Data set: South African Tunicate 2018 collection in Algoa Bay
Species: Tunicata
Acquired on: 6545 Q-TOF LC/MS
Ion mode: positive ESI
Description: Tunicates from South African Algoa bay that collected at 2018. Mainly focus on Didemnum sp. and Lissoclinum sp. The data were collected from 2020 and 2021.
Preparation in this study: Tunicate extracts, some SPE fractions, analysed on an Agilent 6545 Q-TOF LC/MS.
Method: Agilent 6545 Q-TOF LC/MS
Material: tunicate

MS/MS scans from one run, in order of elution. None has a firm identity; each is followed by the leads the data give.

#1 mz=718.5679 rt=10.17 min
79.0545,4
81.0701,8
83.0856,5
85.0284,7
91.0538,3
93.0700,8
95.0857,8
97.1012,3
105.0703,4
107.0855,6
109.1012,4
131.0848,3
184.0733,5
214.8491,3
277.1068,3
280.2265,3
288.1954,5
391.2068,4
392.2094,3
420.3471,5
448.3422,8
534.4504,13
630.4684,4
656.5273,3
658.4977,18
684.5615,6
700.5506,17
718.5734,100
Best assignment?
Low-mass fragments fit 131.0848 C10H11+, 109.1012 C8H13+, 107.0855 C8H11+, 105.0703 C8H9+, 97.1012 C7H13+, 95.0857 C7H11+, 93.0700 C7H9+, 91.0538 C7H7+, 85.0284 C4H5O2+, 83.0856 C6H11+, 81.0701 C6H9+, 79.0545 C6H7+. Commonly read as 91.0538 (benzyl or tropylium), though other structures fit.

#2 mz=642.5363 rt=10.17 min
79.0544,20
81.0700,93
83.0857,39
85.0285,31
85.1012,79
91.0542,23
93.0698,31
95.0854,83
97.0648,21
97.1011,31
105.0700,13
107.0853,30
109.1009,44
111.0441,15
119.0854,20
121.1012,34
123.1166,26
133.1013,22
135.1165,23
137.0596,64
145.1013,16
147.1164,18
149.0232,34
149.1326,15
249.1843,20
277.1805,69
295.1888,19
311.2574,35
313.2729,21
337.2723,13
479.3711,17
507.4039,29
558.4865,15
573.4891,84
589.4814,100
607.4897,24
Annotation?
Low-mass fragments fit 149.1326 C11H17+, 147.1164 C11H15+, 145.1013 C11H13+, 135.1165 C10H15+, 133.1013 C10H13+, 123.1166 C9H15+, 121.1012 C9H13+, 119.0854 C9H11+, 109.1009 C8H13+, 107.0853 C8H11+, 105.0700 C8H9+, 97.1011 C7H13+, 95.0854 C7H11+, 93.0698 C7H9+, 91.0542 C7H7+, 85.1012 C6H13+, 85.0285 C4H5O2+, 83.0857 C6H11+, 81.0700 C6H9+, 79.0544 C6H7+. Commonly read as 91.0542 (benzyl or tropylium), though other structures fit.

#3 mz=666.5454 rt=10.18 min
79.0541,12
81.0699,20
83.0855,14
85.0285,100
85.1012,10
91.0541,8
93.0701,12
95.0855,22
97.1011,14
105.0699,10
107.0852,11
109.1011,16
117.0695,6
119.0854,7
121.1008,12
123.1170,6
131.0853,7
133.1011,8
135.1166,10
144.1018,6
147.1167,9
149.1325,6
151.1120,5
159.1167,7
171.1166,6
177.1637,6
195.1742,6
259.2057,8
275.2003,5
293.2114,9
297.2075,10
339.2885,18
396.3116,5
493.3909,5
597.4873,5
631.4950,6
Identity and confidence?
Low-mass fragments fit 171.1166 C13H15+, 159.1167 C12H15+, 151.1120 C10H15O+, 149.1325 C11H17+, 147.1167 C11H15+, 135.1166 C10H15+, 133.1011 C10H13+, 131.0853 C10H11+, 123.1170 C9H15+, 121.1008 C9H13+, 119.0854 C9H11+, 117.0695 C9H9+, 109.1011 C8H13+, 107.0852 C8H11+, 105.0699 C8H9+, 97.1011 C7H13+, 95.0855 C7H11+, 93.0701 C7H9+, 91.0541 C7H7+, 85.1012 C6H13+, 85.0285 C4H5O2+, 83.0855 C6H11+, 81.0699 C6H9+, 79.0541 C6H7+. Candidate ion formulas, none certain: C43H72NO4+, score 0.48.

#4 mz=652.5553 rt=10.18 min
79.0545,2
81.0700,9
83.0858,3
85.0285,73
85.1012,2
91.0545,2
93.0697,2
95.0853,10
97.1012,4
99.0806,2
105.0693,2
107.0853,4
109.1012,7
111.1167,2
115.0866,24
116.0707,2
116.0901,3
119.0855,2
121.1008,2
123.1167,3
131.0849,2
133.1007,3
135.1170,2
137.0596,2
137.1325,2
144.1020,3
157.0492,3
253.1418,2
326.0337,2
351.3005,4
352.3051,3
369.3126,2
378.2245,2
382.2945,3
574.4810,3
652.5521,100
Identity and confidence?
Best ion formula, uncertain: C39H74NO6+. This scan alone may not settle the call.
Assigned peaks: 652.5521 C39H74NO6+ precursor; 133.1007 C10H13+; 123.1167 C9H15+; 109.1012 C8H13+; 107.0853 C8H11+; 97.1012 C7H13+; 95.0853 C7H11+; 85.0285 C4H5O2+; 81.0700 C6H9+

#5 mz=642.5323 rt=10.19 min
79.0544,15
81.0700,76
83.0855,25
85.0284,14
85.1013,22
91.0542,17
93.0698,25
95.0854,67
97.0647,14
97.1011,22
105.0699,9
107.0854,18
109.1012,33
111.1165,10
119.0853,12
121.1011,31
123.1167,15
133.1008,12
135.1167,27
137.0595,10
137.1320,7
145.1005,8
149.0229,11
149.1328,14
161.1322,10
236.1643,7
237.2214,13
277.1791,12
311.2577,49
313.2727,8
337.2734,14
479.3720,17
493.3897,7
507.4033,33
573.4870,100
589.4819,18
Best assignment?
Best ion formula, uncertain: C37H72NO7+.
Assigned peaks: 589.4819 C37H65O5+ (2 H2O + NH3 lost); 337.2734 C21H37O3+; 313.2727 C19H37O3+; 311.2577 C19H35O3+; 277.1791 C17H25O3+; 237.2214 C16H29O+; 236.1643 C14H22NO2+; 161.1322 C12H17+; 149.1328 C11H17+; 149.0229 C8H5O3+; 145.1005 C11H13+; 137.1320 C10H17+; 137.0595 C8H9O2+; 135.1167 C10H15+; 133.1008 C10H13+; 123.1167 C9H15+; 121.1011 C9H13+; 119.0853 C9H11+; 111.1165 C8H15+; 109.1012 C8H13+; 107.0854 C8H11+; 105.0699 C8H9+; 97.1011 C7H13+; 97.0647 C6H9O+; 95.0854 C7H11+; 93.0698 C7H9+; 91.0542 C7H7+; 85.1013 C6H13+; 85.0284 C4H5O2+; 83.0855 C6H11+; 81.0700 C6H9+; 79.0544 C6H7+

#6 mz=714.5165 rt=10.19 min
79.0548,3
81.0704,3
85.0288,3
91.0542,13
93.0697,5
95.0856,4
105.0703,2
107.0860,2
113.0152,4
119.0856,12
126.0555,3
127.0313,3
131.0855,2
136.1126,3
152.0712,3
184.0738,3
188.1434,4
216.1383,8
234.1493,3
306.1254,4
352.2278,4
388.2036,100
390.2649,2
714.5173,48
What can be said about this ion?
Low-mass fragments fit 119.0856 C9H11+, 91.0542 C7H7+. Candidate ion formulas, none certain: C39H72NO10+, score 0.44.

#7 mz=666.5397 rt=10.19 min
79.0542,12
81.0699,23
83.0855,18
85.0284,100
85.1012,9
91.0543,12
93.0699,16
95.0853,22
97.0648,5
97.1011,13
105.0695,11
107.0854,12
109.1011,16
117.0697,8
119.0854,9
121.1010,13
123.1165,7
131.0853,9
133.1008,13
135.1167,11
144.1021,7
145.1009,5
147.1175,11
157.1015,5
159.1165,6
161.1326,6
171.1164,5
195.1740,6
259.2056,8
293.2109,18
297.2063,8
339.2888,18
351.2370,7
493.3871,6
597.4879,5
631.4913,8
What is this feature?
Low-mass fragments fit 171.1164 C13H15+, 161.1326 C12H17+, 159.1165 C12H15+, 157.1015 C12H13+, 147.1175 C11H15+, 145.1009 C11H13+, 144.1021 C7H14NO2+, 135.1167 C10H15+, 133.1008 C10H13+, 131.0853 C10H11+, 123.1165 C9H15+, 121.1010 C9H13+, 119.0854 C9H11+, 117.0697 C9H9+, 109.1011 C8H13+, 107.0854 C8H11+, 105.0695 C8H9+, 97.1011 C7H13+, 95.0853 C7H11+, 93.0699 C7H9+, 91.0543 C7H7+, 85.1012 C6H13+, 85.0284 C4H5O2+, 83.0855 C6H11+, 81.0699 C6H9+, 79.0542 C6H7+.

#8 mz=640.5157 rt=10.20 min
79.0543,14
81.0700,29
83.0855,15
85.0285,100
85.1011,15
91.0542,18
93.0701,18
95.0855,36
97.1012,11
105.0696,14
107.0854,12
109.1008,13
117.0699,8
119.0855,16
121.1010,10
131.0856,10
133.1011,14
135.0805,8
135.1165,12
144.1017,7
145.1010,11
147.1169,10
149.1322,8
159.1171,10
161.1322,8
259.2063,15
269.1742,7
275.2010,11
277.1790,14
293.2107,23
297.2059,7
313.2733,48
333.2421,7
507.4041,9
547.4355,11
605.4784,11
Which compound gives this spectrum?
Best ion formula, uncertain: C37H70NO7+.
Assigned peaks: 605.4784 C37H65O6+ (H2O + NH3 lost); 547.4355 C34H59O5+ (C3H11NO2 lost); 507.4041 C31H55O5+ (C6H15NO2 lost); 333.2421 C21H33O3+; 313.2733 C19H37O3+; 297.2059 C17H29O4+; 293.2107 C18H29O3+; 277.1790 C17H25O3+; 275.2010 C18H27O2+; 269.1742 C15H25O4+; 259.2063 C18H27O+; 161.1322 C12H17+; 159.1171 C12H15+; 149.1322 C11H17+; 147.1169 C11H15+; 145.1010 C11H13+; 135.1165 C10H15+; 135.0805 C9H11O+; 133.1011 C10H13+; 131.0856 C10H11+; 121.1010 C9H13+; 119.0855 C9H11+; 117.0699 C9H9+; 109.1008 C8H13+; 107.0854 C8H11+; 105.0696 C8H9+; 97.1012 C7H13+; 95.0855 C7H11+; 93.0701 C7H9+; 91.0542 C7H7+; 85.1011 C6H13+; 85.0285 C4H5O2+; 83.0855 C6H11+; 81.0700 C6H9+; 79.0543 C6H7+
